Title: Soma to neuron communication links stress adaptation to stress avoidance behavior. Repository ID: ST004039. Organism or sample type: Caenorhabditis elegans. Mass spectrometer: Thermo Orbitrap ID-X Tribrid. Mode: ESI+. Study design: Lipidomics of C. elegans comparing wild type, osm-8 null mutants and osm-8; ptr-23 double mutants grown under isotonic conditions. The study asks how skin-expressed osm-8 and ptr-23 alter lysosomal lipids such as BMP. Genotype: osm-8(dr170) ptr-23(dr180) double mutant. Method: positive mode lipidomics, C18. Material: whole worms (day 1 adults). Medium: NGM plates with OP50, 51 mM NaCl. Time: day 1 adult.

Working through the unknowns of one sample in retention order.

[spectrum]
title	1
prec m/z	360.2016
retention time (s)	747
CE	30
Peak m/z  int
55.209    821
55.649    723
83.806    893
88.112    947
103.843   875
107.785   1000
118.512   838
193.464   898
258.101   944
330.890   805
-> Tentative composition C17H30NO7+. This ion alone may not settle the call. Some main peaks are unassigned, so the spectrum may be mixed. The spectrum may be mixed.

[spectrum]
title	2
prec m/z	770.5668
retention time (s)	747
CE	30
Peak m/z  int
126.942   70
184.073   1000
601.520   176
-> [M+H]+ of C43H80NO8P; a weak lead is PE-NMe2(18:2(9Z,12Z)/18:1(9Z)), CCCCCC=CCC=CCCCCCCCC(=O)OCC(COP(=O)(O)OCCN(C)C)OC(=O)CCCCCCCC=CCCCCCCCC or something close to it. A better scan would help confirm this. Estimated probability 0.51.
Fragment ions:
- 184.073 C5H15NO4P+

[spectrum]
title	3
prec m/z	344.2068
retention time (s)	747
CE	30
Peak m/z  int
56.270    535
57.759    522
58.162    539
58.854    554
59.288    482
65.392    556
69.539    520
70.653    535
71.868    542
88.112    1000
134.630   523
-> Tentative composition C17H30NO6+. This ion alone may not settle the call. Some main peaks are unassigned, so the spectrum may be mixed.

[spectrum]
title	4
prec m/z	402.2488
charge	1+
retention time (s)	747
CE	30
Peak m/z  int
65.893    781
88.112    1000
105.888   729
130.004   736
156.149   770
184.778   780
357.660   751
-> Tentative composition C20H36NO7+. This ion alone may not settle the call. Some main peaks are unassigned, so the spectrum may be mixed. The spectrum may be mixed.

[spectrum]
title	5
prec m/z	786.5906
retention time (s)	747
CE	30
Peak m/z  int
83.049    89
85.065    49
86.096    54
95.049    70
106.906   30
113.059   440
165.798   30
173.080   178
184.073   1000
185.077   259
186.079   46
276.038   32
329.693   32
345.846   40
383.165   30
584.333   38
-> Fragments with one fitting formula: 113.059 C6H9O2+, 95.049 C6H7O+, 86.096 C5H12N+, 83.049 C5H7O+.

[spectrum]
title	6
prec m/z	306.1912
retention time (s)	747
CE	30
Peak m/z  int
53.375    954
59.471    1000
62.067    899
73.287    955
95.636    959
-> Composition C14H28NO6+; not identified further. This ion alone may not settle the call. Some main peaks are unassigned, so the spectrum may be mixed.

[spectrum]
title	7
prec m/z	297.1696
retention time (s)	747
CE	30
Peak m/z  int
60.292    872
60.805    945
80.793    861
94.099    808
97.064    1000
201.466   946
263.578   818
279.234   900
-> Tentative composition C16H25O5+. This ion alone may not settle the call. Some main peaks are unassigned, so the spectrum may be mixed. The spectrum may be mixed.

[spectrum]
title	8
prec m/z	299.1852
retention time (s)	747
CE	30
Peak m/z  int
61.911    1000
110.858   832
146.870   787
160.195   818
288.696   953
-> Tentative composition C16H27O5+. This ion alone may not settle the call. Some main peaks are unassigned, so the spectrum may be mixed. The spectrum may be mixed.

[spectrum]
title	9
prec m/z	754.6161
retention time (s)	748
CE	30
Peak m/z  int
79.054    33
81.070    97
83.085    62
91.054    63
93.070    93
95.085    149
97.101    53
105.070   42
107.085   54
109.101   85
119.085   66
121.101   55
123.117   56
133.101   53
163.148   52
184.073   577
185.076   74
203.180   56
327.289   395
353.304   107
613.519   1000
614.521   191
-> Fragments with one fitting formula: 163.148 C12H19+, 133.101 C10H13+, 123.117 C9H15+, 121.101 C9H13+, 119.085 C9H11+, 109.101 C8H13+, 107.085 C8H11+, 97.101 C7H13+, 95.085 C7H11+, 93.070 C7H9+, 91.054 C7H7+, 83.085 C6H11+, 81.070 C6H9+. The spectrum may be mixed.

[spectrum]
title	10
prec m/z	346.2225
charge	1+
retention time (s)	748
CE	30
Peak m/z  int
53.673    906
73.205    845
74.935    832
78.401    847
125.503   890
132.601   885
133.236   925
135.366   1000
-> Tentative composition C17H32NO6+. A better scan would help confirm this. Some main peaks are unassigned, so the spectrum may be mixed.

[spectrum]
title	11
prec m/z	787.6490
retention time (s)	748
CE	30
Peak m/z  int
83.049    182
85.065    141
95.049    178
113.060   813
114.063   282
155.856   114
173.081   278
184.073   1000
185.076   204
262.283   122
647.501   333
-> Fragments with one fitting formula: 173.081 C8H13O4+, 113.060 C6H9O2+, 95.049 C6H7O+, 85.065 C5H9O+, 83.049 C5H7O+.

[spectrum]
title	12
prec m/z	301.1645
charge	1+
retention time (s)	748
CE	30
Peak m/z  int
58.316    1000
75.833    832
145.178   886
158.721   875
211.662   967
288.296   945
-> Tentative composition C15H25O6+. This ion alone may not settle the call. Some main peaks are unassigned, so the spectrum may be mixed.

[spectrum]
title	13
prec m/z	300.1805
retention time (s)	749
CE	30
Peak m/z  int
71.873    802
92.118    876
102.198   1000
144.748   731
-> Composition C15H26NO5+; not identified further. This ion alone may not settle the call. Some main peaks are unassigned, so the spectrum may be mixed.

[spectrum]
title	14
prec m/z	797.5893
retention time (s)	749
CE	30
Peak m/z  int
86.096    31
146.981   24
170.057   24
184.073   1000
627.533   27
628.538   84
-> Tentative composition C45H83NO8P+.

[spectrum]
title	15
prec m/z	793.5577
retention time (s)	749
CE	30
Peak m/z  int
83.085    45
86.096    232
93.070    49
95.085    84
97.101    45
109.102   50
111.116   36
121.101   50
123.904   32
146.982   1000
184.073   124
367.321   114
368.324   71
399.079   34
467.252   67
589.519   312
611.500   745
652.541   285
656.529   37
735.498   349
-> Tentative composition C45H79NO8P+. Class: Glycerophospholipids. What was isolated is the M+1 isotope of that ion. Estimated probability 0.69.

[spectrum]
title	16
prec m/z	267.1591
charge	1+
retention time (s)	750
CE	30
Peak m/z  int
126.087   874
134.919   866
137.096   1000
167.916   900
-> Tentative composition C15H23O4+. Some main peaks are unassigned, so the spectrum may be mixed.

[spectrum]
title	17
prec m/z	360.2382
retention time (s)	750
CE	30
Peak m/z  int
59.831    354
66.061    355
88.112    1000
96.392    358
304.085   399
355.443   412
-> Tentative composition C18H34NO6+. This ion alone may not settle the call. Some main peaks are unassigned, so the spectrum may be mixed. The spectrum may be mixed.

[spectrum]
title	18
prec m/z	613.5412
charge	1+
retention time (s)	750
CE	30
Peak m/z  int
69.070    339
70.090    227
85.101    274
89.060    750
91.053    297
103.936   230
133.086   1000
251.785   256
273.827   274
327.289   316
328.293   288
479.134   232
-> Tentative composition C37H73O6+. This ion alone may not settle the call. Estimated probability 0.78.
Fragment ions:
- 69.070 C5H9+
- 85.101 C6H13+
- 91.053 C7H7+
- 327.289 C20H39O3+

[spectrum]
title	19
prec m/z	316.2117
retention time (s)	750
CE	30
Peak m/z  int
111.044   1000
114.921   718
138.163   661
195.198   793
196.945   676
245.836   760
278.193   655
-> Tentative composition C16H30NO5+. A better scan would help confirm this. Some main peaks are unassigned, so the spectrum may be mixed. The spectrum may be mixed.

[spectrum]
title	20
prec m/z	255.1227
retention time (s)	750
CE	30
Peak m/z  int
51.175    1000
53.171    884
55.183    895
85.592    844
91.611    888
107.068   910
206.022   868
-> Tentative composition C13H19O5+. This ion alone may not settle the call. Some main peaks are unassigned, so the spectrum may be mixed. The spectrum may be mixed.

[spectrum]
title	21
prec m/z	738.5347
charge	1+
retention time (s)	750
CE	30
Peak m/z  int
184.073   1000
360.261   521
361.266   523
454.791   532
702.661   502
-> Tentative composition C42H75NO7P+. What was isolated is the M+2 isotope of that ion.

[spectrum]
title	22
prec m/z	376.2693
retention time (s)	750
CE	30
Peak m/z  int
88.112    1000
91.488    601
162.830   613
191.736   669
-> Tentative composition C19H38NO6+. A better scan would help confirm this. Some main peaks are unassigned, so the spectrum may be mixed. The spectrum may be mixed.
